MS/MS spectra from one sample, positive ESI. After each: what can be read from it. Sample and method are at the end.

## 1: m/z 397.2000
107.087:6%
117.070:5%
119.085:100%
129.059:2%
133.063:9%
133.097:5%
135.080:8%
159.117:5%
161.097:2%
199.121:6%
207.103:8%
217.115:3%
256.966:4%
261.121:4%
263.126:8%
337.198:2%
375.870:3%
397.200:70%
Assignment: C24H29O5+; most likely C24H28O5 as [M+H]+. No structure assigned. This scan alone may not settle the call. Estimated probability 0.72. RT 55 s.
Peak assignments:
  m/z 117.070 C9H9+
  m/z 119.085 C9H11+
  m/z 135.080 C9H11O+
  m/z 159.117 C12H15+
  m/z 207.103 C12H15O3+ (loss of C12H14O2)
  m/z 397.200 C24H29O5+ precursor

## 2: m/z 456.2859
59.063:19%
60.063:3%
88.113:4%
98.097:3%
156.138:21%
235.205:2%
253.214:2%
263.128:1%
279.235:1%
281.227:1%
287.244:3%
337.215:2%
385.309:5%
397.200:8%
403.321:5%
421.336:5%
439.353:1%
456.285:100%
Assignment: Small ions: 98.097 C6H12N+, 88.113 C5H14N+. RT 69 s.

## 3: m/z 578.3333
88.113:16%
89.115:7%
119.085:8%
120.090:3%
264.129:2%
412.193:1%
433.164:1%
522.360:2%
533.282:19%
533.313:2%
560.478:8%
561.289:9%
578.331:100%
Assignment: Neutral losses: CH3NO to 533.313. Small ions: 119.085 C9H11+, 88.113 C5H14N+. RT 130 s.

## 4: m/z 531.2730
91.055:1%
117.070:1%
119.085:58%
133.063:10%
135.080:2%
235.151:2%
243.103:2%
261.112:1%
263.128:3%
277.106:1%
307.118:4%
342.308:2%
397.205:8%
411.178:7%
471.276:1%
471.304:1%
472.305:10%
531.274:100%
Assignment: Best ion formula, uncertain: C33H39O6+. Another ion of the same compound would help confirm this. Estimated probability 0.69. RT 134 s.
Peak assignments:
  m/z 119.085 C9H11+
  m/z 263.128 C15H19O4+
  m/z 307.118 C16H19O6+
  m/z 411.178 C24H27O6+ (loss of C9H12)
  m/z 531.274 C33H39O6+ precursor

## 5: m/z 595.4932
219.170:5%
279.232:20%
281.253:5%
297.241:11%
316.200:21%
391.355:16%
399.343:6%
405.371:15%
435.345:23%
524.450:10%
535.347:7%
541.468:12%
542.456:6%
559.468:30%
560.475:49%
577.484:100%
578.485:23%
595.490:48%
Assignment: C36H67O6+; most likely C36H66O6 as [M+H]+. No structure assigned. This scan alone may not settle the call. Estimated probability 0.82. RT 151 s.
Peak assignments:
  m/z 279.232 C18H31O2+
  m/z 297.241 C18H33O3+
  m/z 391.355 C26H47O2+
  m/z 405.371 C27H49O2+ (loss of C9H18O4)
  m/z 435.345 C27H47O4+ (loss of C9H20O2)
  m/z 577.484 C36H65O5+ (loss of H2O)
  m/z 595.490 C36H67O6+ precursor

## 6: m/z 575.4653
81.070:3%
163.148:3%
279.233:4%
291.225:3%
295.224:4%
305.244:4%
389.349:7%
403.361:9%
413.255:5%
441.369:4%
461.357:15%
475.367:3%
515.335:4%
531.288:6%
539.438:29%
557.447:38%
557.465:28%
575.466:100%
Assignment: Best ion formula, uncertain: C36H63O5+. RT 156 s.

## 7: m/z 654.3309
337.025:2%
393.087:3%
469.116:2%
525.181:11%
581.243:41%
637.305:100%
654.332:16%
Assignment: [M+NH4]+ of C33H50O8P2; best candidate, uncertain: CC(C)(C)c1ccc(OP2(=O)OCC3(CO2)COP(=O)(Oc2ccc(C(C)(C)C)cc2C(C)(C)C)OC3)c(C(C)(C)C)c1. Estimated probability 0.63. RT 164 s.
Peak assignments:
  m/z 525.181 C25H35O8P2+ (loss of C8H19N)
  m/z 581.243 C29H43O8P2+ (loss of C4H11N)
  m/z 637.305 C33H51O8P2+ (loss of NH3)
  m/z 654.332 C33H54NO8P2+ precursor
Ranked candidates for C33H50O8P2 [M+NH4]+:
  63% CC(C)(C)c1ccc(OP2(=O)OCC3(CO2)COP(=O)(Oc2ccc(C(C)(C)C)cc2C(C)(C)C)OC3)c(C(C)(C)C)c1
  37% something else

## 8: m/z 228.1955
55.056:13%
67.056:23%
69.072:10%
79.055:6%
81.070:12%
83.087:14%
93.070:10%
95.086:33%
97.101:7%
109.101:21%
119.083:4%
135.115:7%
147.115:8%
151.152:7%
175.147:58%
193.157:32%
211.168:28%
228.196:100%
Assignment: The ion is C13H26NO2+. This scan alone may not settle the call. RT 181 s.

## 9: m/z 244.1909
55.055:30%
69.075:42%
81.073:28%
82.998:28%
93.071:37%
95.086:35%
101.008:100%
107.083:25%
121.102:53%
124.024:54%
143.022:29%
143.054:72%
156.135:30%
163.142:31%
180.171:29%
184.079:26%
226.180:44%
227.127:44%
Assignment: Neutral losses: H2O to 226.180. Small ions: 95.086 C7H11+, 55.055 C4H7+. RT 183 s.

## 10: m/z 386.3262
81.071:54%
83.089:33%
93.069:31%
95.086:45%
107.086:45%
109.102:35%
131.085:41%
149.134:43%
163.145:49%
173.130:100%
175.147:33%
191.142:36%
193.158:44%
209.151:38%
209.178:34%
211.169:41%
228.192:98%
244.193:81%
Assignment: Best ion formula, uncertain: C22H44NO4+. This scan alone may not settle the call. RT 183 s.

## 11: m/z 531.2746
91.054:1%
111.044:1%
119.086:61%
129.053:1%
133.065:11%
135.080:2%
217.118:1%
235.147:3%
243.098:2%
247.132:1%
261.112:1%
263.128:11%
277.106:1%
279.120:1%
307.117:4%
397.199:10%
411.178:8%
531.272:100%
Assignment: Best ion formula, uncertain: C33H39O6+. Another ion of the same compound would help confirm this. Estimated probability 0.85. RT 184 s.
Peak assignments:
  m/z 119.086 C9H11+
  m/z 133.065 C9H9O+
  m/z 235.147 C18H19+
  m/z 263.128 C15H19O4+
  m/z 307.117 C16H19O6+
  m/z 397.199 C24H29O5+ (loss of C9H10O)
  m/z 411.178 C24H27O6+ (loss of C9H12)
  m/z 531.272 C33H39O6+ precursor

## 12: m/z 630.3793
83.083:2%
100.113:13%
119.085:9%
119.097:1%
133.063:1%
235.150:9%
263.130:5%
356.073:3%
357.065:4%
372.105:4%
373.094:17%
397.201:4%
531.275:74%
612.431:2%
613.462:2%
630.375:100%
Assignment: Small ions: 119.085 C9H11+, 100.113 C6H14N+. RT 185 s.

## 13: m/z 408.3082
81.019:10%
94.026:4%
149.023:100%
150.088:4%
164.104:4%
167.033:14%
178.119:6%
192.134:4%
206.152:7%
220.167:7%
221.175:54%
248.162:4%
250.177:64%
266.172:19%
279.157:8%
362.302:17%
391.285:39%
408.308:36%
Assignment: C24H42NO4+; most likely C24H38O4 as [M+NH4]+. No structure assigned. Likely class: Benzene and substituted derivatives. Estimated probability 0.85. RT 196 s.
Peak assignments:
  m/z 149.023 C8H5O3+
  m/z 167.033 C8H7O4+
  m/z 221.175 C11H25O4+ (loss of C13H17N)
  m/z 279.157 C16H23O4+ (loss of C8H19N)
  m/z 391.285 C24H39O4+ (loss of NH3)
  m/z 408.308 C24H42NO4+ precursor
Ranked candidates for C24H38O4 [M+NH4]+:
  30% Bis(2-ethylhexyl) terephthalate, CCCCC(CC)COC(=O)c1ccc(C(=O)OCC(CC)CCCC)cc1
  9% bis(2-ethylhexyl) benzene-1,3-dicarboxylate, CCCCC(CC)COC(=O)c1cccc(C(=O)OCC(CC)CCCC)c1
  6% dioctyl benzene-1,4-dicarboxylate, CCCCCCCCOC(=O)c1ccc(C(=O)OCCCCCCCC)cc1
  4% bis(6-methylheptyl) benzene-1,3-dicarboxylate, CC(C)CCCCCOC(=O)c1cccc(C(=O)OCCCCCC(C)C)c1
  4% dioctyl benzene-1,3-dicarboxylate, CCCCCCCCOC(=O)c1cccc(C(=O)OCCCCCCCC)c1
  47% something else

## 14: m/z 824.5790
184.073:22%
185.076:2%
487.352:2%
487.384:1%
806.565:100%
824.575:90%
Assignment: Best ion formula, uncertain: C46H83NO9P+. Estimated probability 0.59. RT 272 s.
Peak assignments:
  m/z 184.073 C5H15NO4P+
  m/z 806.565 C46H81NO8P+ (loss of H2O)
  m/z 824.575 C46H83NO9P+ precursor

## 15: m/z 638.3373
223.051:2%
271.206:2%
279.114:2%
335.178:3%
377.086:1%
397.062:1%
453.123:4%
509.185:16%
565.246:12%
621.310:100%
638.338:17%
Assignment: Best ion formula, uncertain: C33H54NO7P2+. Estimated probability 0.59. RT 279 s.
Peak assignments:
  m/z 509.185 C25H35O7P2+ (loss of C8H19N)
  m/z 565.246 C29H43O7P2+ (loss of C4H11N)
  m/z 621.310 C33H51O7P2+ (loss of NH3)
  m/z 638.338 C33H54NO7P2+ precursor
Ranked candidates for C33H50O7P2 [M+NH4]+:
  30% CC(C)(C)c1ccc(OP2OCC3(CO2)COP(=O)(Oc2ccc(C(C)(C)C)cc2C(C)(C)C)OC3)c(C(C)(C)C)c1
  70% something else

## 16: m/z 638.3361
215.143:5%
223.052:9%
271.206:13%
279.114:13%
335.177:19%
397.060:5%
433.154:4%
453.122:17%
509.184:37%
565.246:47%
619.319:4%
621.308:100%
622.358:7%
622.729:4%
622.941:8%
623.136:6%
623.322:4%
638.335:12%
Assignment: Best ion formula, uncertain: C33H54NO7P2+. Estimated probability 0.59. RT 288 s.
Peak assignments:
  m/z 215.143 C15H19O+
  m/z 223.052 C11H12O3P+
  m/z 271.206 C19H27O+
  m/z 279.114 C15H20O3P+
  m/z 335.177 C19H28O3P+
  m/z 397.060 C17H19O7P2+
  m/z 453.122 C21H27O7P2+ (loss of C12H27N)
  m/z 509.184 C25H35O7P2+ (loss of C8H19N)
  m/z 565.246 C29H43O7P2+ (loss of C4H11N)
  m/z 621.308 C33H51O7P2+ (loss of NH3)
  m/z 638.335 C33H54NO7P2+ precursor
Ranked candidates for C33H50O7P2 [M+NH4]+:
  30% CC(C)(C)c1ccc(OP2OCC3(CO2)COP(=O)(Oc2ccc(C(C)(C)C)cc2C(C)(C)C)OC3)c(C(C)(C)C)c1
  70% something else

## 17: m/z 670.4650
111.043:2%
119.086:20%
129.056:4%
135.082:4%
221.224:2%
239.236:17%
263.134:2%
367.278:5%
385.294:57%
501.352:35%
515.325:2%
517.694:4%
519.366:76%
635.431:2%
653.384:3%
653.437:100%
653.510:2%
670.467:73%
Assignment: Best ion formula, uncertain: C40H64NO7+. Estimated probability 0.62. RT 306 s.
Peak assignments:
  m/z 119.086 C9H11+
  m/z 239.236 C16H31O+
  m/z 385.294 C22H41O5+
  m/z 519.366 C31H51O6+ (loss of C9H13NO)
  m/z 653.437 C40H61O7+ (loss of NH3)
  m/z 670.467 C40H64NO7+ precursor

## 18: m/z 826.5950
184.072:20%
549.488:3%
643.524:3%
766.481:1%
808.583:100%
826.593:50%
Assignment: C46H85NO9P+; most likely C46H84NO9P as [M+H]+. No structure assigned. Estimated probability 0.75. RT 313 s.
Peak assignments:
  m/z 184.072 C9H12O4+•
  m/z 808.583 C46H83NO8P+ (loss of H2O)
  m/z 826.593 C46H85NO9P+ precursor

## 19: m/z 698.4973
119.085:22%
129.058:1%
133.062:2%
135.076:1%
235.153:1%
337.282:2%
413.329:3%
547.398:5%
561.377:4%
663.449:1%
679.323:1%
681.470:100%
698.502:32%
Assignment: Best ion formula, uncertain: C42H68NO7+. Estimated probability 0.58. RT 369 s.
Peak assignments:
  m/z 119.085 C9H11+
  m/z 547.398 C33H55O6+ (loss of C9H13NO)
  m/z 681.470 C42H65O7+ (loss of NH3)
  m/z 698.502 C42H68NO7+ precursor
Ranked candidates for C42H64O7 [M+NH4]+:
  14% CCCCCCCCCCCCCCCCCC(=O)OCC(O)C1OC(c2ccc(C)c(C)c2)OC2COC(c3ccc(C)c(C)c3)OC21
  86% something else

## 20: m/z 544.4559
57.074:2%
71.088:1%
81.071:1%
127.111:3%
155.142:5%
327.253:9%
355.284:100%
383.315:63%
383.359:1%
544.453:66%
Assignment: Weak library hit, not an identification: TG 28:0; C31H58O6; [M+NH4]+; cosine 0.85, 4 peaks. Candidate ion formulas, none certain: C31H62NO6+ 0.88. If C31H62NO6+: peaks explained: 383.315 C23H43O4+, 355.284 C21H39O4+, 327.253 C19H35O4+, 155.142 C10H19O+. RT 489 s.

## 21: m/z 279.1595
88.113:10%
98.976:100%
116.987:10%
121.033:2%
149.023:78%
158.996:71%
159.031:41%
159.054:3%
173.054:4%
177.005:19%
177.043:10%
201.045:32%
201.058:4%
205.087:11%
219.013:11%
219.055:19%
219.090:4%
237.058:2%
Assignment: Probably not a sample metabolite as such: calcium adduct ion, CaC10H27N2O4+. Estimated probability 0.73. RT 502 s.

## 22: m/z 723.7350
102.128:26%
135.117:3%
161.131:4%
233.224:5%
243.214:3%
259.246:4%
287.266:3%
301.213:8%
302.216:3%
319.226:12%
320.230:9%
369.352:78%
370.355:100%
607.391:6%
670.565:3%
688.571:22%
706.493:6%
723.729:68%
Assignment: Candidate ion formulas, none certain: C46H95N2O3+ 0.33. Small ions: 102.128 C6H16N+. RT 511 s.

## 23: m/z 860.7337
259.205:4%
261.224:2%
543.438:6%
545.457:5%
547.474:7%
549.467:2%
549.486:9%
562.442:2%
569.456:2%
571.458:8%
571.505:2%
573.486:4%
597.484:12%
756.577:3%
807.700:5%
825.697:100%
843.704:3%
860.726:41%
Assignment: C53H98NO7+; most likely C53H94O7 as [M+NH4]+. No structure assigned. Likely class: Glycerolipids. Estimated probability 0.93. RT 527 s.
Peak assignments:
  m/z 543.438 C35H59O4+
  m/z 545.457 C35H61O4+
  m/z 547.474 C35H63O4+
  m/z 549.486 C35H65O4+
  m/z 571.458 C33H63O7+
  m/z 825.697 C53H93O6+ (loss of H2O + NH3)
  m/z 860.726 C53H98NO7+ precursor

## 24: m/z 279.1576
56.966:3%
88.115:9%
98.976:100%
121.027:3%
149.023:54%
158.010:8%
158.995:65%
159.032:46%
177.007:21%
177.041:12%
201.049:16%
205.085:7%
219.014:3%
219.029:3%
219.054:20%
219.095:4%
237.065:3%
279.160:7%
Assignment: Probably not a sample metabolite as such: calcium adduct ion, CaC10H27N2O4+. Estimated probability 0.73. RT 668 s.

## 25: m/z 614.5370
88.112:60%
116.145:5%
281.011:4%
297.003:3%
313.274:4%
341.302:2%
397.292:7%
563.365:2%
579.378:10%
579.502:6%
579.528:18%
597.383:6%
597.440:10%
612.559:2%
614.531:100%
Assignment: Neutral losses: H2O + NH3 to 579.502. Small ions: 88.112 C5H14N+. RT 669 s.

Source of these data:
Method: positive mode
Run type: pooled QC
Data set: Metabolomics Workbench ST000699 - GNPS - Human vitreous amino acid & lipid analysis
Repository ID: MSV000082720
